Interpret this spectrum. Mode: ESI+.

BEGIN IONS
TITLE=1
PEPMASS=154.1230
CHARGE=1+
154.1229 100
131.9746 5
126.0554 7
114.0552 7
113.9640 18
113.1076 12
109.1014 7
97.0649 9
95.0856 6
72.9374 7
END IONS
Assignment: Tentative composition C9H16NO+. It comes off at 5.3 min.

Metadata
Mass spectrometer: Q Exactive
Run type: blank
Title: IBD Stool Samples Metabolomics
Tags: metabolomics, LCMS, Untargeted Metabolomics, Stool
